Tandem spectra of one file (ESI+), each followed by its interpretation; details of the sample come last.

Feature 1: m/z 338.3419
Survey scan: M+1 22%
57.070 | 735 "C4H9+"; 69.070 | 737 "C5H9+"; 71.086 | 533 "C5H11+"; 81.070 | 575 "C6H9+"; 83.086 | 1000 "C6H11+"; 95.086 | 455 "C7H11+"; 97.101 | 854 "C7H13+"; 98.105 | 439; 100.076 | 319 "C5H10NO+"; 109.101 | 398 "C8H13+"; 111.117 | 430 "C8H15+"; 114.092 | 371 "C6H12NO+"; 304.309 | 474; 322.319 | 331
Annotation: Probably FA 22:1 amide, C22H43NO, as [M+H]+. Estimated probability 0.80. tR 9.8 min. CE 35.

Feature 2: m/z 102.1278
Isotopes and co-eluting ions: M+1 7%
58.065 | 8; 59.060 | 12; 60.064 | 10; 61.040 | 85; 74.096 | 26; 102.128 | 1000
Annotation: Ion formula C6H16N+; adduct and structure open. tR 9.8 min. CE 35.

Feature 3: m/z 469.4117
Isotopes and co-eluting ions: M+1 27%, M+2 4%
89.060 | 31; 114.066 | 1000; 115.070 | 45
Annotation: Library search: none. Formula candidates: C26H53N4O3+ (score 0.77, explains 71%). The first would be C26H52N4O3 as [M+H]+. By mass alone: 114.066 C4H8N3O+. tR 9.8 min. CE 35.

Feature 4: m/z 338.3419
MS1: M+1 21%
57.070 | 692 "C4H9+"; 69.070 | 838 "C5H9+"; 71.085 | 538 "C5H11+"; 81.070 | 462 "C6H9+"; 83.086 | 1000 "C6H11+"; 84.089 | 386; 95.086 | 564 "C7H11+"; 97.101 | 993 "C7H13+"; 98.105 | 418; 100.076 | 334 "C5H10NO+"; 109.101 | 396 "C8H13+"; 111.117 | 443 "C8H15+"; 121.101 | 383 "C9H13+"; 136.120 | 329
Annotation: Probably FA 22:1 amide, C22H43NO, as [M+H]+. Estimated probability 0.81. tR 9.8 min. CE 35.

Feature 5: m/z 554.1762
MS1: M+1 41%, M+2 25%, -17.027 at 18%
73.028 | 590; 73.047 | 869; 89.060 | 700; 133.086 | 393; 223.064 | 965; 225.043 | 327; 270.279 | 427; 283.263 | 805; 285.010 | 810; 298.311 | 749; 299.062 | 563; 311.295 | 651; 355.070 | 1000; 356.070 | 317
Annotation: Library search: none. Formula: undetermined. By mass alone: 133.086 C6H13O3+, 89.060 C4H9O2+, 73.028 C3H5O2+. Often a marker: 133.086 (polyethylene glycol unit), 89.060 (polyethylene glycol unit); isomers are possible. tR 9.8 min. CE 35.

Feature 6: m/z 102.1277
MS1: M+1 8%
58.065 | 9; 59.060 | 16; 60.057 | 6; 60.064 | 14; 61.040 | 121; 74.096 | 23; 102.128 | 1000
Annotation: Ion formula C6H16N+; adduct and structure open. tR 9.9 min. CE 35.

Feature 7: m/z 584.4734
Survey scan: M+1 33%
87.044 | 42 "C4H7O2+"; 89.060 | 1000 "C4H9O2+"; 90.063 | 42; 130.086 | 22; 133.086 | 536 "C6H13O3+"; 134.089 | 26; 177.112 | 84 "C8H17O4+"; 256.263 | 67 "C16H34NO+"; 284.295 | 60 "C18H38NO+"
Annotation: [M+NH4]+ of C30H62O9; a weak lead is CCCCCCCCCCCCCCOCCOCCOCCOCCOCCOCCOCCOCCO or something close to it. Likely class: Organooxygen compounds. Estimated probability 0.58. tR 9.9 min. CE 35.
Possible structures for C30H62O9 [M+NH4]+ (probability): CCCCCCCCCCCCCCOCCOCCOCCOCCOCCOCCOCCOCCO: 0.58; other: 0.42

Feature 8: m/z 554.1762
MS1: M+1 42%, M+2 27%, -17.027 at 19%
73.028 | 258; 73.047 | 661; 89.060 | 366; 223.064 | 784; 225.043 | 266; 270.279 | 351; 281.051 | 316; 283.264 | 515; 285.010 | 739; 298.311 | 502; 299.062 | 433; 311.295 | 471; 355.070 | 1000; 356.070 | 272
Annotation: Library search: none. Formula: undetermined. By mass alone: 89.060 C4H9O2+, 73.028 C3H5O2+. Often a marker: 89.060 (polyethylene glycol unit); isomers are possible. tR 9.9 min. CE 35.

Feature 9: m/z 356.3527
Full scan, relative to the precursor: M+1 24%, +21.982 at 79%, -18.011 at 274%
57.070 | 663 "C4H9+"; 69.070 | 747 "C5H9+"; 71.086 | 466 "C5H11+"; 73.047 | 960; 81.070 | 550 "C6H9+"; 83.086 | 1000 "C6H11+"; 95.086 | 661 "C7H11+"; 97.101 | 958 "C7H13+"; 109.101 | 535 "C8H13+"; 111.117 | 555 "C8H15+"; 135.117 | 641 "C10H15+"; 303.305 | 491 "C22H39+"; 338.341 | 676 "C22H44NO+"; 356.353 | 703 "precursor"
Annotation: Ion C22H46NO2+, likely [M+H]+ of C22H45NO2; structure open. Estimated probability 0.89. tR 9.9 min. CE 35.

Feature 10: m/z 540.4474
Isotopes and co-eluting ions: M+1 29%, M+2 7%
87.044 | 31; 89.060 | 1000; 90.063 | 33; 130.086 | 33; 133.086 | 563; 134.089 | 29; 177.112 | 89; 256.264 | 81 "C16H34NO+"; 283.263 | 91 "C18H35O2+"; 284.258 | 44 "C17H34NO2+"; 284.295 | 54 "C18H38NO+"; 311.294 | 65
Annotation: [M+NH4]+ of C28H58O8; a weak lead is CCCCCCCCCCCCCCOCCOCCOCCOCCOCCOCCOCCO or something close to it. Estimated probability 0.57. tR 9.9 min. CE 35.
Possible structures for C28H58O8 [M+NH4]+ (probability): CCCCCCCCCCCCCCOCCOCCOCCOCCOCCOCCOCCO: 0.57; other: 0.43

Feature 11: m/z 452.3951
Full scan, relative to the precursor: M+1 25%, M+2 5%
89.060 | 1000; 90.063 | 31; 130.086 | 21; 133.086 | 589; 134.089 | 33; 151.097 | 47 "C6H15O4+"; 177.112 | 65; 195.123 | 52 "C8H19O5+"; 239.149 | 138 "C10H23O6+"
Annotation: [M+NH4]+ of C24H50O6; probably CCCCCCCCCCCCCCOCCOCCOCCOCCOCCO or a near isomer. Estimated probability 0.74. tR 9.9 min. CE 35.
Possible structures for C24H50O6 [M+NH4]+ (probability): CCCCCCCCCCCCCCOCCOCCOCCOCCOCCO: 0.74; other: 0.26

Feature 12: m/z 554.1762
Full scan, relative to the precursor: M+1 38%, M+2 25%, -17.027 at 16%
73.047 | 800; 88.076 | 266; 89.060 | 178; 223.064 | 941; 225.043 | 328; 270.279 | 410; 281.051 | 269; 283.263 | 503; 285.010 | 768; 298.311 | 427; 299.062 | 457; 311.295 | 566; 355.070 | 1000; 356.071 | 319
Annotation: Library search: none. Formula: undetermined. By mass alone: 89.060 C4H9O2+, 88.076 C4H10NO+. Often a marker: 89.060 (polyethylene glycol unit); isomers are possible. tR 9.9 min. CE 35.

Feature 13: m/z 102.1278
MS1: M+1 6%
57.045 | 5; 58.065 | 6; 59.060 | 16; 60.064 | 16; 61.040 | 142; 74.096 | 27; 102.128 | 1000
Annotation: Ion formula C6H16N+; adduct and structure open. tR 9.9 min. CE 35.

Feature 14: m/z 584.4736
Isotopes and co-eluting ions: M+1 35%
87.044 | 35; 89.060 | 1000 "C4H9O2+"; 90.063 | 38; 133.086 | 551 "C6H13O3+"; 134.089 | 26; 177.112 | 84 "C8H17O4+"; 256.264 | 37; 284.294 | 37
Annotation: [M+NH4]+ of C30H62O9; a weak lead is CCCCCCCCCCCCCCOCCOCCOCCOCCOCCOCCOCCOCCO or something close to it. Likely class: Organooxygen compounds. Estimated probability 0.59. tR 9.9 min. CE 35.
Possible structures for C30H62O9 [M+NH4]+ (probability): CCCCCCCCCCCCCCOCCOCCOCCOCCOCCOCCOCCOCCO: 0.59; other: 0.41

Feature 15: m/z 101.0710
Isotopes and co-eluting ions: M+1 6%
59.060 | 1000 "C2H7N2+"; 60.044 | 124 "C2H6NO+"; 60.064 | 24; 61.040 | 224; 74.096 | 31; 101.071 | 276 "precursor"
Annotation: Ion C4H9N2O+, likely [M+H]+ of C4H8N2O; structure open. Estimated probability 0.81. tR 9.9 min. CE 35.
Possible structures for C4H8N2O [M+H]+ (probability): N-(1-aminoethylidene)acetamide, CC(=O)N=C(C)N: 0.20; N-(methyliminomethyl)acetamide, CN=CNC(C)=O: 0.05; other: 0.75

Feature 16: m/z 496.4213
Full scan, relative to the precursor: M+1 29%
89.060 | 1000; 90.063 | 32; 114.066 | 56; 130.086 | 25; 133.086 | 532; 134.090 | 26; 177.112 | 91; 195.123 | 30; 283.175 | 47 "C12H27O7+"
Annotation: Ion C26H58NO7+, likely [M+NH4]+ of C26H54O7; structure open. Estimated probability 0.90. tR 9.9 min. CE 35.
Possible structures for C26H54O7 [M+NH4]+ (probability): 3,6,9,12,15,18-Hexaoxadotriacontan-1-ol, CCCCCCCCCCCCCCOCCOCCOCCOCCOCCOCCO: 0.30; CCCCCCCCCCCCC(C)OCCOCCOCCOCCOCCOCCO (in silico): 0.07; other: 0.63

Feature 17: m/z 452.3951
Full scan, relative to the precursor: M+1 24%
89.060 | 1000; 90.063 | 37; 130.086 | 28; 133.086 | 604; 134.090 | 26; 151.096 | 48 "C6H15O4+"; 177.112 | 78; 195.123 | 50 "C8H19O5+"; 239.149 | 145 "C10H23O6+"
Annotation: [M+NH4]+ of C24H50O6; probably CCCCCCCCCCCCCCOCCOCCOCCOCCOCCO or a near isomer. Estimated probability 0.74. tR 9.9 min. CE 35.
Possible structures for C24H50O6 [M+NH4]+ (probability): CCCCCCCCCCCCCCOCCOCCOCCOCCOCCO: 0.74; other: 0.26

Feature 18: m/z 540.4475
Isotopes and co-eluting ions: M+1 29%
73.028 | 23; 87.044 | 24; 89.060 | 1000; 90.063 | 27; 130.086 | 22; 133.086 | 618; 134.089 | 27; 177.112 | 78; 256.264 | 78 "C16H34NO+"; 283.263 | 97 "C18H35O2+"; 284.258 | 55 "C17H34NO2+"; 284.295 | 59 "C18H38NO+"; 311.294 | 62
Annotation: Ion C28H62NO8+, likely [M+NH4]+ of C28H58O8; structure open. Likely class: Organooxygen compounds. Estimated probability 0.89. tR 9.9 min. CE 35.
Possible structures for C28H58O8 [M+NH4]+ (probability): CCCCCCCCCCCCCCOCCOCCOCCOCCOCCOCCOCCO: 0.38; CCCCCCCCCCCCC(C)OCCOCCOCCOCCOCCOCCOCCO (in silico): 0.08; other: 0.54

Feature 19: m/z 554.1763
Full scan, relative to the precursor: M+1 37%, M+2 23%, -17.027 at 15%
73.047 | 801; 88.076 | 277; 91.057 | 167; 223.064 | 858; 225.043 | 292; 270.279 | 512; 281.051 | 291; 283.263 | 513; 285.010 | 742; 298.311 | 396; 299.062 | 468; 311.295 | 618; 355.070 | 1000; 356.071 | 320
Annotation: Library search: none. Formula: undetermined. By mass alone: 88.076 C4H10NO+. tR 9.9 min. CE 35.

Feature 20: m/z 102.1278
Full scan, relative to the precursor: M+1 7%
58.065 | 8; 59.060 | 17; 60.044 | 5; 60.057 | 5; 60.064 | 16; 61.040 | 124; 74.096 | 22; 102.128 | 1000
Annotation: Ion formula C6H16N+; adduct and structure open. tR 9.9 min. CE 35.

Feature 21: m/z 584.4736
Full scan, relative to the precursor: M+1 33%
73.028 | 21; 87.044 | 48 "C4H7O2+"; 89.060 | 1000 "C4H9O2+"; 90.063 | 40; 130.086 | 30; 133.086 | 568 "C6H13O3+"; 134.089 | 28; 177.112 | 85 "C8H17O4+"; 284.295 | 23
Annotation: [M+NH4]+ of C30H62O9; a weak lead is CCCCCCCCCCCCCCOCCOCCOCCOCCOCCOCCOCCOCCO or something close to it. Likely class: Organooxygen compounds. Estimated probability 0.59. tR 9.9 min. CE 35.
Possible structures for C30H62O9 [M+NH4]+ (probability): CCCCCCCCCCCCCCOCCOCCOCCOCCOCCOCCOCCOCCO: 0.59; other: 0.41

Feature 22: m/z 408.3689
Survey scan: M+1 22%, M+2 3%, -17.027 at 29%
57.070 | 27; 85.101 | 34; 89.060 | 1000; 90.063 | 34; 107.070 | 75 "C4H11O3+"; 130.086 | 40; 133.086 | 467; 151.096 | 70 "C6H15O4+"; 177.112 | 58; 195.123 | 374 "C8H19O5+"; 196.126 | 30
Annotation: [M+NH4]+ of C22H46O5; a weak lead is 2-[2-[2-(2-tetradecoxyethoxy)ethoxy]ethoxy]ethanol, CCCCCCCCCCCCCCOCCOCCOCCOCCO or something close to it. Estimated probability 0.65. tR 9.9 min. CE 35.
Possible structures for C22H46O5 [M+NH4]+ (probability): 2-[2-[2-(2-tetradecoxyethoxy)ethoxy]ethoxy]ethanol, CCCCCCCCCCCCCCOCCOCCOCCOCCO: 0.65; other: 0.35

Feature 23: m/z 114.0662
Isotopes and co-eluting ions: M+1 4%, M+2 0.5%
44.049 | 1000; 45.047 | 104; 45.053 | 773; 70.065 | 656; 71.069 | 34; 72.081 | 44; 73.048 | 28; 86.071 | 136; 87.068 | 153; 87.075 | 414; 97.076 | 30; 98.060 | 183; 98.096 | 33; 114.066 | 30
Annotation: [M+H]+ of C4H7N3O; a weak lead is Creatinine, CN1CC(=O)NC1=N or something close to it. tR 9.9 min. CE 35.

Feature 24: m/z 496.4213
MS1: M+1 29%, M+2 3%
89.060 | 1000; 90.063 | 35; 114.066 | 50; 130.086 | 31; 133.086 | 523; 134.089 | 29; 177.112 | 83; 195.123 | 24; 239.149 | 22; 283.175 | 56 "C12H27O7+"
Annotation: Ion C26H58NO7+, likely [M+NH4]+ of C26H54O7; structure open. Estimated probability 0.90. tR 9.9 min. CE 35.
Possible structures for C26H54O7 [M+NH4]+ (probability): 3,6,9,12,15,18-Hexaoxadotriacontan-1-ol, CCCCCCCCCCCCCCOCCOCCOCCOCCOCCOCCO: 0.30; CCCCCCCCCCCCC(C)OCCOCCOCCOCCOCCOCCO (in silico): 0.07; other: 0.63

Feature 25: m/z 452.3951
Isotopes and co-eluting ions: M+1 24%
89.060 | 1000; 90.063 | 41; 133.086 | 617; 134.089 | 22; 151.096 | 43 "C6H15O4+"; 177.112 | 78; 195.122 | 41 "C8H19O5+"; 239.149 | 135 "C10H23O6+"
Annotation: [M+NH4]+ of C24H50O6; probably CCCCCCCCCCCCCCOCCOCCOCCOCCOCCO or a near isomer. Likely class: Organooxygen compounds. Estimated probability 0.74. tR 9.9 min. CE 35.
Possible structures for C24H50O6 [M+NH4]+ (probability): CCCCCCCCCCCCCCOCCOCCOCCOCCOCCO: 0.74; other: 0.26

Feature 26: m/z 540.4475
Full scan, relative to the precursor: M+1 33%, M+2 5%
87.044 | 29; 89.060 | 1000; 90.063 | 31; 130.086 | 23; 133.086 | 587; 134.089 | 27; 177.112 | 88; 256.264 | 127 "C16H34NO+"; 283.263 | 114 "C18H35O2+"; 284.258 | 73 "C17H34NO2+"; 284.295 | 78 "C18H38NO+"; 285.298 | 21; 311.295 | 56
Annotation: [M+NH4]+ of C28H58O8; a weak lead is CCCCCCCCCCCCCCOCCOCCOCCOCCOCCOCCOCCO or something close to it. Likely class: Organooxygen compounds. Estimated probability 0.52. tR 9.9 min. CE 35.
Possible structures for C28H58O8 [M+NH4]+ (probability): CCCCCCCCCCCCCCOCCOCCOCCOCCOCCOCCOCCO: 0.52; other: 0.48

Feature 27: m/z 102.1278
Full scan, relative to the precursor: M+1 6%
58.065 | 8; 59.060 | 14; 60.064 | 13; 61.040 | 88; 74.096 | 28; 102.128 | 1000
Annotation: Ion formula C6H16N+; adduct and structure open. tR 9.9 min. CE 35.

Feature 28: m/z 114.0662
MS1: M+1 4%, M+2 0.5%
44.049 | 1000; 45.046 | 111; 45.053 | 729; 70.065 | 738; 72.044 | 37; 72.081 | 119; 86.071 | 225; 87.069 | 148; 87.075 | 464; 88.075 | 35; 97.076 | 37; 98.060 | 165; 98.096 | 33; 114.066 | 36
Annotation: [M+H]+ of C4H7N3O; a weak lead is Creatinine, CN1CC(=O)NC1=N or something close to it. tR 9.9 min. CE 35.

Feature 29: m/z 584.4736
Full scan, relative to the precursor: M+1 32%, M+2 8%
71.085 | 21; 73.028 | 33; 87.044 | 46 "C4H7O2+"; 89.060 | 1000 "C4H9O2+"; 90.063 | 35; 130.086 | 20; 131.070 | 20; 133.086 | 560 "C6H13O3+"; 134.089 | 31; 177.112 | 79 "C8H17O4+"; 283.263 | 24
Annotation: [M+NH4]+ of C30H62O9; a weak lead is CCCCCCCCCCCCCCOCCOCCOCCOCCOCCOCCOCCOCCO or something close to it. Estimated probability 0.58. tR 9.9 min. CE 35.
Possible structures for C30H62O9 [M+NH4]+ (probability): CCCCCCCCCCCCCCOCCOCCOCCOCCOCCOCCOCCOCCO: 0.58; other: 0.42

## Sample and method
Mass spectrometer: Thermo Orbitrap Exploris 480
Preparation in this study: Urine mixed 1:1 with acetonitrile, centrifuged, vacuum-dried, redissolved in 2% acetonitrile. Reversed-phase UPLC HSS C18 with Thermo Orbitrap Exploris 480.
Sample: run type: pooled QC; chromatography: Reversed phase; ACQUITY UPLC HSS C18 (100 x 2.1mm,1.8um); material: Urine
Study: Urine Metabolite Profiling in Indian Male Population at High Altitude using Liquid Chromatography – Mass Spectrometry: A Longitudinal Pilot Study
